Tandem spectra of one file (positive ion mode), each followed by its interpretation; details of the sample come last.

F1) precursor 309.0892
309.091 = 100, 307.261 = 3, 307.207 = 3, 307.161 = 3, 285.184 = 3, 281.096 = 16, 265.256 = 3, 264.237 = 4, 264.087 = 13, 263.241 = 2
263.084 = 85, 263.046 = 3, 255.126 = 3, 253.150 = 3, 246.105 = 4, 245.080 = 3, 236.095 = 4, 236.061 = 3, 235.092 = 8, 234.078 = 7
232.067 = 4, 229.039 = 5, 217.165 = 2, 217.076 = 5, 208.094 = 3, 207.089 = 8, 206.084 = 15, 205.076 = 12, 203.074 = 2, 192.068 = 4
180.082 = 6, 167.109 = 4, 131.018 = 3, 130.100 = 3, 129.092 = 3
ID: Precursor loses CO to 281.096, CH2O2 to 263.084. No formula scored well. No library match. Eluted at 238 s.

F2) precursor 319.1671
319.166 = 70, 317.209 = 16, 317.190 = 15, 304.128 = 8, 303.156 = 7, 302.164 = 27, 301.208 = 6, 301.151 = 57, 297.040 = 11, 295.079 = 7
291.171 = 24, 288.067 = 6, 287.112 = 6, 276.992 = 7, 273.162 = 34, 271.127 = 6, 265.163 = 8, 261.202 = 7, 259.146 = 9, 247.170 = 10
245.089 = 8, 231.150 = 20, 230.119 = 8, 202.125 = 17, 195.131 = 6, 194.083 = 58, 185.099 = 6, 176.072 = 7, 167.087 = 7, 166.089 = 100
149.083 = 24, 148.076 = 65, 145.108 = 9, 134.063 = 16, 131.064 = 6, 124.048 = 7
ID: Likely formula C17H22N2O4 ([M+H]+, ion C17H23N2O4+). Eluted at 219 s.
Fragment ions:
  319.166 precursor
  301.151 C17H21N2O3+ loss of H2O
  291.171 C16H23N2O3+ loss of CO
  273.162 C16H21N2O2+ loss of CH2O2
  259.146 C15H19N2O2+ loss of C2H4O2
  247.170 C16H23O2+ loss of CN2O2
  231.150 C14H19N2O+ loss of C3H4O3
  230.119 C14H16NO2+ loss of C3H7NO2
  202.125 C13H16NO+
  194.083 C10H12NO3+
  167.087 C13H11+
  148.076 C9H10NO+

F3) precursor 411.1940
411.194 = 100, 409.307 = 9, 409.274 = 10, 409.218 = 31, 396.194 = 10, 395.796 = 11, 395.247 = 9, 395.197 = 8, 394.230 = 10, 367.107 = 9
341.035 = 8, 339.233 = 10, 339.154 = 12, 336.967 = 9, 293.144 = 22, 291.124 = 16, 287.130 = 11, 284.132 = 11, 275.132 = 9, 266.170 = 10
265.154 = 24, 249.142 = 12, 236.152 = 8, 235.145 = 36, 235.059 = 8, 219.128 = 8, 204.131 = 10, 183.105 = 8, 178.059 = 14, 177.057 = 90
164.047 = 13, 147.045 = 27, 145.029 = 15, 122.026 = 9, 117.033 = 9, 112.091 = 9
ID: Ion formula probably C23H27N2O5+. Eluted at 233 s.
Chance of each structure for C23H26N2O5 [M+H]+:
  COc1cc(C=CC(=O)NCCCCNC(=O)C=Cc2ccc(O)cc2)ccc1O 38%
  not listed 62%
Fragment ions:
  411.194 precursor
  291.124 C16H19O5+
  265.154 C14H21N2O3+
  235.059 C12H11O5+
  147.045 C9H7O2+
  145.029 C9H5O2+
  117.033 C8H5O+

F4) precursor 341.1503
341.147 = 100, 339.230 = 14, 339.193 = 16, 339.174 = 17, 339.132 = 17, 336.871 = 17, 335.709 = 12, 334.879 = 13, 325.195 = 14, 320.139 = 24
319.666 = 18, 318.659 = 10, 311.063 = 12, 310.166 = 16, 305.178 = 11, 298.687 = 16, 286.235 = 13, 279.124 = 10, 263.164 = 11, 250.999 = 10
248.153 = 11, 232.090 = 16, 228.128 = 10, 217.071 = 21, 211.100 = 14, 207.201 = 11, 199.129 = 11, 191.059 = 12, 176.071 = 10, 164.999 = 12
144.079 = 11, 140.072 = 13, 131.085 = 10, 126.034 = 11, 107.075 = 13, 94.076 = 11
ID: Ion formula probably C17H22N2NaO4+. Another ion of the same compound would help confirm this. Eluted at 219 s.

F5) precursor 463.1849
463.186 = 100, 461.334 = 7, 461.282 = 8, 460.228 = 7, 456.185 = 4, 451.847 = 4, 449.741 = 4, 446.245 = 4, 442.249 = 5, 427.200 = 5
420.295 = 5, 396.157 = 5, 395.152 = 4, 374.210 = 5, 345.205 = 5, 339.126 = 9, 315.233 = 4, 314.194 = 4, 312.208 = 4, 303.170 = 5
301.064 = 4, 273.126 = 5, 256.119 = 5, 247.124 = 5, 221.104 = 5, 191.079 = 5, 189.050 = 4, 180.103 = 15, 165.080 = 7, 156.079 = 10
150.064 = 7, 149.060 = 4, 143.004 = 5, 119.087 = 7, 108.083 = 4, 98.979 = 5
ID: Tentatively Diferuloyl putrescine, COc1cc(C=CC(=O)NCCCCNC(=O)C=Cc2ccc(O)c(OC)c2)ccc1O or a related isomer (C24H28N2O6, [M+Na]+). Another ion of the same compound would help confirm this. Eluted at 230 s.
Fragment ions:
  463.186 precursor
  395.152 C23H23O6+ loss of CH5N2Na
  256.119 C12H18NO5+
  191.079 C8H12N2NaO2+
  180.103 C10H14NO2+
  149.060 C9H9O2+
  143.004 C2H4N2NaO4+

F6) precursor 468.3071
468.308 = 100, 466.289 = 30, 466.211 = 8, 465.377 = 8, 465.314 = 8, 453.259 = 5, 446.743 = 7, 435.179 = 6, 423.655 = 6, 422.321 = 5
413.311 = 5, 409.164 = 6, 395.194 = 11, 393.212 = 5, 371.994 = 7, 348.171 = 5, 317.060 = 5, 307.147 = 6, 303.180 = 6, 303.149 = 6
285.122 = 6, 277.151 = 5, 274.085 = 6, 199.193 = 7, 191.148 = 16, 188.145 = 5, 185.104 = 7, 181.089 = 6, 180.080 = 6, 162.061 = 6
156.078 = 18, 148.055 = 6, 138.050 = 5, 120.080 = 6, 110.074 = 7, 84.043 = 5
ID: Ion formula probably C24H42N3O6+. This scan alone may not settle the call. Eluted at 233 s.

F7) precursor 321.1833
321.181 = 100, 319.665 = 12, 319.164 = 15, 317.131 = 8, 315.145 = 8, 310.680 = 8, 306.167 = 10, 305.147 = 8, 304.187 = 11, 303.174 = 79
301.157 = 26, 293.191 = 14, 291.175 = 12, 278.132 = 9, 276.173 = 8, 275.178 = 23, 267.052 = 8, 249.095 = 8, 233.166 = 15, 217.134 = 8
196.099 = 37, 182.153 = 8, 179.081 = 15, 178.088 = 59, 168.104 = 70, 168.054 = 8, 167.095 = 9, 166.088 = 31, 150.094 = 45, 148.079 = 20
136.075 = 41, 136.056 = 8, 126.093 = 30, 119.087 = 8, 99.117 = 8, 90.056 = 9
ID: The ion is C17H25N2O4+. This scan alone may not settle the call. Eluted at 230 s.

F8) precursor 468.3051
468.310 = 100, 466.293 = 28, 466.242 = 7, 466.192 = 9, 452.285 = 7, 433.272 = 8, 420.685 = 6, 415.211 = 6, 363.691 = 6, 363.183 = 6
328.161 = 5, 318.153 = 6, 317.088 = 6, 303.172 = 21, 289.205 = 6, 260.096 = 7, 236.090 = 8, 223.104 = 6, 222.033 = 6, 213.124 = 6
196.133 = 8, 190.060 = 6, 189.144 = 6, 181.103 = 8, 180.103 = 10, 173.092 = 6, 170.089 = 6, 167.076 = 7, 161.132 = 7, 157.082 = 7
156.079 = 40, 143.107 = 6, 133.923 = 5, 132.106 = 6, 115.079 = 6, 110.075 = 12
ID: Ion formula probably C24H42N3O6+. This scan alone may not settle the call. Eluted at 230 s.

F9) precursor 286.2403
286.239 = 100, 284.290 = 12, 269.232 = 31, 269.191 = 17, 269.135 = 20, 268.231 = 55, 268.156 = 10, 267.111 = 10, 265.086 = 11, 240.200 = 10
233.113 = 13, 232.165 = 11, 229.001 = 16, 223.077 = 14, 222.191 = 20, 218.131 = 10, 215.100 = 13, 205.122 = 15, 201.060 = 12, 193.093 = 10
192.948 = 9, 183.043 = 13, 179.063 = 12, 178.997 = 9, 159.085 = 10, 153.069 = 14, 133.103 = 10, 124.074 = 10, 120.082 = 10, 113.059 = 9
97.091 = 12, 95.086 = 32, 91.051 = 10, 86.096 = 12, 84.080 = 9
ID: Ion formula probably C16H32NO3+. This scan alone may not settle the call. Eluted at 227 s.

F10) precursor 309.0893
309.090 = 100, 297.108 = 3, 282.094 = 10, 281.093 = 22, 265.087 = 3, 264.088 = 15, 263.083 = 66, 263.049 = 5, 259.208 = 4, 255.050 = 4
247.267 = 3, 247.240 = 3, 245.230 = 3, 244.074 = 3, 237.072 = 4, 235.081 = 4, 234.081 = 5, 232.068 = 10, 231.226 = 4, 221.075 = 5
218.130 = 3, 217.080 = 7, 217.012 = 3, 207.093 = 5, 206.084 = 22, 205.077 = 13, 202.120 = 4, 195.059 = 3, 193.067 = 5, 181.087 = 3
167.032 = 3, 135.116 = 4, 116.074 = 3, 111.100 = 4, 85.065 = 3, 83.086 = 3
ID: Likely Flazin, O=C(O)c1cc2c([nH]c3ccccc32)c(-c2ccc(CO)o2)n1 (C17H12N2O4, [M+H]+). Likely class: Harmala alkaloids. Eluted at 239 s.
Chance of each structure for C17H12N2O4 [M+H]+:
  Flazin, O=C(O)c1cc2c([nH]c3ccccc32)c(-c2ccc(CO)o2)n1 77%
  not listed 23%
Fragment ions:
  309.090 precursor
  281.093 C16H13N2O3+ loss of CO
  263.083 C16H11N2O2+ loss of CH2O2
  207.093 C14H11N2+
  205.077 C14H9N2+
  167.032 C8H7O4+

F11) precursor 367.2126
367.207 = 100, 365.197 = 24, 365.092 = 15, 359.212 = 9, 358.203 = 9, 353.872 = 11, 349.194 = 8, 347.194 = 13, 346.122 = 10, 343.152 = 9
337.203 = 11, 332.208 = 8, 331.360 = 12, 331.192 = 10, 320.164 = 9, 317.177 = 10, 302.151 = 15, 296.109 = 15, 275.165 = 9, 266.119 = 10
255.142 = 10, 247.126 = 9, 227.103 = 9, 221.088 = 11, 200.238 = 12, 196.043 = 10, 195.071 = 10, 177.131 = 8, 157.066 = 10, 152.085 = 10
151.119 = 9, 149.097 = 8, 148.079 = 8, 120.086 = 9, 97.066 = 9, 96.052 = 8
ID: Ion formula probably C20H31O6+. This scan alone may not settle the call. Eluted at 222 s.

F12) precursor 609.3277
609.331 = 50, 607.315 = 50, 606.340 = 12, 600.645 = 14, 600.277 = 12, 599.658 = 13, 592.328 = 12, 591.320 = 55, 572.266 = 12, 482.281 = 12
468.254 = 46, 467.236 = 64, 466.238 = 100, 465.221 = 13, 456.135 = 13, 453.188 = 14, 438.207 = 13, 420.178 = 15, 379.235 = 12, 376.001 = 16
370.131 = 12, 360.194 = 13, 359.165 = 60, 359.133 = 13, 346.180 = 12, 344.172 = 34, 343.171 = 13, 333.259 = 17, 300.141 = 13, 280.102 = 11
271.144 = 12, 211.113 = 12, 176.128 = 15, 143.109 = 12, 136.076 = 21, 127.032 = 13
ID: Likely formula C33H44N4O7 ([M+H]+, ion C33H45N4O7+). This scan alone may not settle the call. Eluted at 228 s.
Fragment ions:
  609.331 precursor
  591.320 C33H43N4O6+ loss of H2O
  467.236 C30H31N2O3+
  465.221 C30H29N2O3+
  453.188 C26H29O7+
  370.131 C20H20NO6+
  359.165 C24H23O3+
  359.133 C17H19N4O5+
  346.180 C23H24NO2+
  343.171 C24H23O2+
  333.259 C25H33+
  271.144 C16H19N2O2+
  211.113 C15H15O+
  176.128 C8H18NO3+
  136.076 C8H10NO+

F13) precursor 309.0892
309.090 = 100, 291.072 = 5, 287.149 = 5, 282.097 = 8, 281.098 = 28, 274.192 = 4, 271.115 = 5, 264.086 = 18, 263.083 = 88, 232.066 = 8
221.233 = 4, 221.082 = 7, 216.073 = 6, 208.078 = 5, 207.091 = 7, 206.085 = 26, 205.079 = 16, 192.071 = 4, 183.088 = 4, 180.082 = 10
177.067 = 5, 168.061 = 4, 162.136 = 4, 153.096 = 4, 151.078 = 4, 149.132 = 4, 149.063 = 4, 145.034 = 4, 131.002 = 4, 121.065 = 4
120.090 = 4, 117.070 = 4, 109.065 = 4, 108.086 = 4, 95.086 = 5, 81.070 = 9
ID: Ion formula probably C17H13N2O4+. This scan alone may not settle the call. Eluted at 236 s.
Chance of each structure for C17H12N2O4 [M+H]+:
  Flazin, O=C(O)c1cc2c([nH]c3ccccc32)c(-c2ccc(CO)o2)n1 34%
  not listed 66%
Fragment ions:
  309.090 precursor
  263.083 C16H11N2O2+ loss of CH2O2
  180.082 C13H10N+
  177.067 C9H9N2O2+
  117.070 C9H9+

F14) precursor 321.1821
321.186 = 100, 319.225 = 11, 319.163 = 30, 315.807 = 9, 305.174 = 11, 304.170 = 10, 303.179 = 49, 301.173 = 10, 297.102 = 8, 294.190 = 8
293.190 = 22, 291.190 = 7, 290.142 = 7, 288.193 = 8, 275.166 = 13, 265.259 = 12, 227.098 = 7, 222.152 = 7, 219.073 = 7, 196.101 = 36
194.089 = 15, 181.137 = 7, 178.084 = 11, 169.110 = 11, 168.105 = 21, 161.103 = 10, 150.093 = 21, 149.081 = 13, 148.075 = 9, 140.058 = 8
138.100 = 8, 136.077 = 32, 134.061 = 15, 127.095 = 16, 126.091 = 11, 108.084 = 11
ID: Precursor loses CH5N to 290.142. No formula scored well. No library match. Eluted at 231 s.

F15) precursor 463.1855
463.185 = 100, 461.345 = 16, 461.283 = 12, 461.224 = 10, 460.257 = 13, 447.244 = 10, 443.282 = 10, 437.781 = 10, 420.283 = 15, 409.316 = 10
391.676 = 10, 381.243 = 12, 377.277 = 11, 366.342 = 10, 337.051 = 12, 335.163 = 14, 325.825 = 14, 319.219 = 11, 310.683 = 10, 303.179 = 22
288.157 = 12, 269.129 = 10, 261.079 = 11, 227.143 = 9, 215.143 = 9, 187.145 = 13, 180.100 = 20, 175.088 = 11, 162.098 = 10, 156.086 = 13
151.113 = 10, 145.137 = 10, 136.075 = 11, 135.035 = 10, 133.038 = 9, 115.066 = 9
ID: Ion formula probably C24H28N2NaO6+. Another ion of the same compound would help confirm this. Eluted at 231 s.

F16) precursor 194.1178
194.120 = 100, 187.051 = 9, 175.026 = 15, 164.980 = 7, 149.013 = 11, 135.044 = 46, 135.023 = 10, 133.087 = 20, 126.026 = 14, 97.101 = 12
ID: Precursor loses C3H9N to 135.044. Fragments with one fitting formula: 97.101 C7H13+. No formula scored well. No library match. Eluted at 218 s.

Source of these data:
Source: Mus musculus
MS platform: maXis
Preparation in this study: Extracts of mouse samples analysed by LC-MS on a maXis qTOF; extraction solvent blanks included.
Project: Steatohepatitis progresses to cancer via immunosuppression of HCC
Keywords: HCC, NAFLD, NASH
